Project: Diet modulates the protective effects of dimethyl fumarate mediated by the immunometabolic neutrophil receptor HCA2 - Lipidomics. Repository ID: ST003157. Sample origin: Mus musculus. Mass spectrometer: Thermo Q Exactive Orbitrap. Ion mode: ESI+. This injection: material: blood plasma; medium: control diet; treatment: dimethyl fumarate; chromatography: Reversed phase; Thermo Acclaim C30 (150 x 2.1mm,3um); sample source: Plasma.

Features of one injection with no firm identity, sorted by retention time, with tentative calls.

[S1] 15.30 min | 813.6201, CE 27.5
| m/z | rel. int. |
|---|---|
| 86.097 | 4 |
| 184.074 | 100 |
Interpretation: Probably PC 38:3, C46H86NO8P, as [M+H]+. The selected precursor is its M+1 isotope peak. Confidence 0.83. The spectrum may be mixed.

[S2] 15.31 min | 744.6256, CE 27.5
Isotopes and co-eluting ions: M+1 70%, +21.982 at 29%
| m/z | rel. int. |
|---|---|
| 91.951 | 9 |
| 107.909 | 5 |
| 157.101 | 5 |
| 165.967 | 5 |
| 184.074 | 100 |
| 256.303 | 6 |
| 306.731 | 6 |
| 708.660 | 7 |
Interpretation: Ion formula probably C43H87NO6P+. Confidence 0.71.
Fragment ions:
157.101 C12H13+
184.074 C5H15NO4P+

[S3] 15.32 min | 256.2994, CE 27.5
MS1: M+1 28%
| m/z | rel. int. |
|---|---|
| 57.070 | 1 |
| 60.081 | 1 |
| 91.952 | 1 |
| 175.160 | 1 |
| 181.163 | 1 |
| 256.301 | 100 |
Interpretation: Composition C17H38N+; not identified further.

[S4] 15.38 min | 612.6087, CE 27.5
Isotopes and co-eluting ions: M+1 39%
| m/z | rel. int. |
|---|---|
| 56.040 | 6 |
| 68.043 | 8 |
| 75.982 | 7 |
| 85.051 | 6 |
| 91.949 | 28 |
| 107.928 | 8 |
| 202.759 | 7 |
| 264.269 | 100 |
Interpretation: A weak lead: Cer 42:2;O2, C42H81NO3, [M+H-2H2O]+. Another ion of the same compound would help confirm this. Confidence 0.53.
Fragment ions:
264.269 C18H34N+

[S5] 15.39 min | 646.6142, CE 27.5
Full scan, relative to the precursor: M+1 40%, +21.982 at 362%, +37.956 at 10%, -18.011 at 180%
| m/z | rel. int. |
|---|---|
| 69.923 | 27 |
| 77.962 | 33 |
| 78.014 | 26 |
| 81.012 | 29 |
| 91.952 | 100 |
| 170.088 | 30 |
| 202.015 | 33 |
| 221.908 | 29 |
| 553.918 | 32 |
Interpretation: Composition C42H80NO3+; not identified further. Another ion of the same compound would help confirm this. Some main peaks are unassigned, so the spectrum may be mixed.

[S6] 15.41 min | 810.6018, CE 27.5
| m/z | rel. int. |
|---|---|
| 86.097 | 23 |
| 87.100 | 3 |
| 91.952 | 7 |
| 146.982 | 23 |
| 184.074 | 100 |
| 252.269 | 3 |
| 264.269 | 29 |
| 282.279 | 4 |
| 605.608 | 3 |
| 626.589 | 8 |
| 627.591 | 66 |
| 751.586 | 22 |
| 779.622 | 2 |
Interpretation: Ion formula probably C44H86NNaO8P+. Another ion of the same compound would help confirm this. Confidence 0.81. The spectrum may be mixed.
Fragment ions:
86.097 C5H12N+
146.982 C2H5NaO4P+
264.269 C18H34N+
282.279 C18H36NO+
627.591 C39H79O5+ loss of C5H7NNaO3P

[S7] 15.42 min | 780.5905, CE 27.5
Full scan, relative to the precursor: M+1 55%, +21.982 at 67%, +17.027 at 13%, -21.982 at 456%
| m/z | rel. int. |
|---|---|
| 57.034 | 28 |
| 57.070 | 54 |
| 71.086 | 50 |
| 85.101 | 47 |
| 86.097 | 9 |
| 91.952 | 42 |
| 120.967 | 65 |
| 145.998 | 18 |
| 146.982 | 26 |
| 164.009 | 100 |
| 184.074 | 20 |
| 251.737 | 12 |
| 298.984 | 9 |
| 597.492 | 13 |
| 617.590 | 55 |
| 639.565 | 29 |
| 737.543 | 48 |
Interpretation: Ion formula probably C43H84NNaO7P+. Likely class: Glycerophospholipids. Confidence 0.76.
Fragment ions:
57.034 C3H5O+
57.070 C4H9+
71.086 C5H11+
85.101 C6H13+
86.097 C5H12N+
145.998 C2H6NNaO3P+
146.982 C2H5NaO4P+
164.009 C2H8NNaO4P+
737.543 C41H79NaO7P+ loss of C2H5N

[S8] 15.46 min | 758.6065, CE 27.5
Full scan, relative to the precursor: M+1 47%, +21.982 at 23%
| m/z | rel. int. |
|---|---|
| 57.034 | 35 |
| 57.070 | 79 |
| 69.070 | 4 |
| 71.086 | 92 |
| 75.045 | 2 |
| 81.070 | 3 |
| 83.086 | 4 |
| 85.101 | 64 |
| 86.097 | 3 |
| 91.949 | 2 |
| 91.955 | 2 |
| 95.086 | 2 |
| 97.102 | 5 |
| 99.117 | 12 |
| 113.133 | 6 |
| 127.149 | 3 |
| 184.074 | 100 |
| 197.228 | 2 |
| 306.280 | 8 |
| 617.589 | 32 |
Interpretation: Ion formula probably C43H85NO7P+. Likely class: Glycerophospholipids. Another ion of the same compound would help confirm this. Confidence 0.74.
Fragment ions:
57.034 C3H5O+
57.070 C4H9+
71.086 C5H11+
85.101 C6H13+
97.102 C7H13+
99.117 C7H15+
113.133 C8H17+
184.074 C5H15NO4P+
306.280 C20H36NO+
617.589 C41H77O3+ loss of C2H8NO4P

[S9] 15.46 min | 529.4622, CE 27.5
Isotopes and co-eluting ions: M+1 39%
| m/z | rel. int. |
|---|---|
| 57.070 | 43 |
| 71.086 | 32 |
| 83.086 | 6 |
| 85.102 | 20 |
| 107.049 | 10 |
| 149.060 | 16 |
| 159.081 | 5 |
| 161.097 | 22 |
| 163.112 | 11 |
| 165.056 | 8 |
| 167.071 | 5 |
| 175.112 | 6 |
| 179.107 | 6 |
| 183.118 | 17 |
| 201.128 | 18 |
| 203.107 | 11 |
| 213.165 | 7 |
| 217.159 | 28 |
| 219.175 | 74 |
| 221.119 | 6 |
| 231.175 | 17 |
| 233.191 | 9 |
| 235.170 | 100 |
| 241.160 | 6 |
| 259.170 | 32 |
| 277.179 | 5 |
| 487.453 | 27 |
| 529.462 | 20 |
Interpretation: Ion formula probably C35H61O3+. Confidence 0.69.
Fragment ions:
57.070 C4H9+
71.086 C5H11+
83.086 C6H11+
85.102 C6H13+
107.049 C7H7O+
149.060 C9H9O2+
159.081 C11H11O+
161.097 C11H13O+
163.112 C11H15O+
165.056 C9H9O3+
167.071 C9H11O3+
175.112 C12H15O+
179.107 C11H15O2+
183.118 C14H15+
201.128 C14H17O+
203.107 C13H15O2+
213.165 C16H21+
217.159 C15H21O+
219.175 C15H23O+
221.119 C13H17O3+
231.175 C16H23O+
233.191 C16H25O+
235.170 C15H23O2+
241.160 C17H21O+
259.170 C17H23O2+
277.179 C17H25O3+
487.453 C33H59O2+ loss of C2H2O
529.462 C35H61O3+ precursor
Chance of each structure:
30% CCCCCCCCCCCCCCCCCCOC(=O)CC(O)c1cc(C(C)(C)C)c(O)c(C(C)(C)C)c1 as [M+H-H2O]+
12% CCCCCCCCCCCCCCCCCCOC(=O)C=Cc1cc(C(C)(C)C)c(O)c(C(C)(C)C)c1 as [M+H]+
58% something else

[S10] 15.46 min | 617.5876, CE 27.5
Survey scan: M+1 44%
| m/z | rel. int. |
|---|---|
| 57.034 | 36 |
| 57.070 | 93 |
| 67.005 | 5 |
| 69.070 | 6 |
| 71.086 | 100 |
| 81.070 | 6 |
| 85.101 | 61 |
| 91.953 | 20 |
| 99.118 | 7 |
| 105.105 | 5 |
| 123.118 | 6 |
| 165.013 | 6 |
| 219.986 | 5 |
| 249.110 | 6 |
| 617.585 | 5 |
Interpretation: Tentative formulas, best first: C41H77O3+, score 0.90. The first would be C41H76O3 as [M+H]+. Under C41H77O3+: main product ions: 123.118 C9H15+, 99.118 C7H15+, 85.101 C6H13+, 81.070 C6H9+, 71.086 C5H11+, 69.070 C5H9+, 57.070 C4H9+, 57.034 C3H5O+. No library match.

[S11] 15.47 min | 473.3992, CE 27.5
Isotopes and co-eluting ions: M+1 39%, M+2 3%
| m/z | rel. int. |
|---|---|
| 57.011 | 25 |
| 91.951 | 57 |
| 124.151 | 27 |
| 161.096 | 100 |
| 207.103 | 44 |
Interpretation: [M+H]+ of C31H52O3; a weak lead is alpha-TOCHOPHERYL ACETATE, CC(=O)Oc1c(C)c(C)c2c(c1C)CCC(C)(CCCC(C)CCCC(C)CCCC(C)C)O2 or something close to it. Likely class: Prenol lipids. Confidence 0.52.
Fragment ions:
161.096 C11H13O+
207.103 C12H15O3+
Chance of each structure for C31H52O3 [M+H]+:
47% alpha-TOCHOPHERYL ACETATE, CC(=O)Oc1c(C)c(C)c2c(c1C)CCC(C)(CCCC(C)CCCC(C)CCCC(C)C)O2
6% CC(=CCCC(C)CCCC(C)CCCC(C)C)CCc1c(C)c(CC(=O)O)c(C)c(C)c1O
5% C=C(CCCC(C)CCCC(C)CCCC(C)C)CCc1c(C)c(CC(=O)O)c(C)c(C)c1O
3% CC(=CCCC(C)CCCC(C)CCCC(C)C)CCc1c(C)c(C(C)C(=O)O)cc(C)c1O
39% something else

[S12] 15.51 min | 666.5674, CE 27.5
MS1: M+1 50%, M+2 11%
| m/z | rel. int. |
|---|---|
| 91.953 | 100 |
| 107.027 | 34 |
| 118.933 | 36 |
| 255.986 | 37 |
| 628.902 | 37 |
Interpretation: Reads as inorganic or metal-containing ion. Confidence 0.65.

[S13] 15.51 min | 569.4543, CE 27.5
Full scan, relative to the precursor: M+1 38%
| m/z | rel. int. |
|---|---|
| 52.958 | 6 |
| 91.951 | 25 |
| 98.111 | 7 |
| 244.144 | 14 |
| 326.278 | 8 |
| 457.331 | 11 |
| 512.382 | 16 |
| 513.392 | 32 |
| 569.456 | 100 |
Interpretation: Ion formula probably C35H62NaO4+. Confidence 0.54.
Fragment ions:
244.144 C14H21NaO2+•
457.331 C27H46NaO4+ loss of C8H16
512.382 C31H53NaO4+•
513.392 C31H54NaO4+ loss of C4H8
569.456 C35H62NaO4+ precursor

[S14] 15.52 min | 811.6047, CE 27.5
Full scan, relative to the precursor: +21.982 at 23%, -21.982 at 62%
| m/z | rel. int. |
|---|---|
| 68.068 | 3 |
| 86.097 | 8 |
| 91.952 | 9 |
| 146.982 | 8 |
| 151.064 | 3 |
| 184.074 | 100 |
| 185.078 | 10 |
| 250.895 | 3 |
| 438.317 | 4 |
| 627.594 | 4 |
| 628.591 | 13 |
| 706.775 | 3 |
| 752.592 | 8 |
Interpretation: Probably PC 38:4, C46H84NO8P, as [M+H]+. The selected precursor is its M+1 isotope peak. Confidence 0.89.

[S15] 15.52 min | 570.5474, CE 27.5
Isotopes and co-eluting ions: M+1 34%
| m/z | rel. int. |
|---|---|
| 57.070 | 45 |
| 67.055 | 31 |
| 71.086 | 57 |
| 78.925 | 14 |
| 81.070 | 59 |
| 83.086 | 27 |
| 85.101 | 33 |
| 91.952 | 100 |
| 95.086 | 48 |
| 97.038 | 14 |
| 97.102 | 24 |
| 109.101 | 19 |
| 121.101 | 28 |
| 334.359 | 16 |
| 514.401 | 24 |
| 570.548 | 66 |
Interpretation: By mass alone: 121.101 C9H13+, 109.101 C8H13+, 97.102 C7H13+, 95.086 C7H11+, 85.101 C6H13+, 83.086 C6H11+, 81.070 C6H9+, 71.086 C5H11+, 67.055 C5H7+, 57.070 C4H9+. Formula: undetermined. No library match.

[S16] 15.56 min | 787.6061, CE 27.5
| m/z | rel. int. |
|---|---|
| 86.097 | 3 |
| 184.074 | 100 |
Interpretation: Composition C44H85NO8P+; not identified further. Likely class: Glycerophospholipids. The selected precursor is its M+1 isotope peak. Confidence 0.98. The spectrum may be mixed.

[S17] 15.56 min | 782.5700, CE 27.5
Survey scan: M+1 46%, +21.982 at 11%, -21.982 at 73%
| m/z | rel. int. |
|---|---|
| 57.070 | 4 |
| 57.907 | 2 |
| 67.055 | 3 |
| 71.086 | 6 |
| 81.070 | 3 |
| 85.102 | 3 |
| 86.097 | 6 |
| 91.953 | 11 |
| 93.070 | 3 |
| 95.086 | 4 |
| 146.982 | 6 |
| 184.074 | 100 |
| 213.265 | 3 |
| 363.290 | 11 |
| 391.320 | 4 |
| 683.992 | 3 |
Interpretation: Ion C44H81NO8P+, likely [M+H]+ of C44H80NO8P; structure open. Likely class: Glycerophospholipids. Confidence 0.84.
Fragment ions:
71.086 C5H11+
86.097 C5H12N+
184.074 C5H15NO4P+
363.290 C23H39O3+
391.320 C25H43O3+

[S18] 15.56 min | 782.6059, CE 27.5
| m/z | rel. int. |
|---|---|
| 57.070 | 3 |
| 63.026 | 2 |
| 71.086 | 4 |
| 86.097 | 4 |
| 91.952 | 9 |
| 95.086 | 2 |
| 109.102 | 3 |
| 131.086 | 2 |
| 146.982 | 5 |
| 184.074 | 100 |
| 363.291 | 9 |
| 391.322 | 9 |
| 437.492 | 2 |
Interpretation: Ion formula probably C45H85NO7P+. Confidence 0.57. The spectrum may be mixed.
Fragment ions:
71.086 C5H11+
86.097 C5H12N+
184.074 C5H15NO4P+
363.291 C23H39O3+
391.322 C25H43O3+

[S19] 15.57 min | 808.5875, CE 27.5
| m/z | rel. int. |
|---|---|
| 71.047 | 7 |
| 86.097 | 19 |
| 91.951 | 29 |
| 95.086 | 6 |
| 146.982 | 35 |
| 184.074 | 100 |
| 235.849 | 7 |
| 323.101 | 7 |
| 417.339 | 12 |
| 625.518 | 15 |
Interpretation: Ion C46H83NO8P+, likely [M+H]+ of C46H82NO8P; structure open. Likely class: Glycerophospholipids. This scan alone may not settle the call. Confidence 0.90. The spectrum may be mixed.
Fragment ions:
86.097 C5H12N+
95.086 C7H11+
184.074 C5H15NO4P+
417.339 C27H45O3+
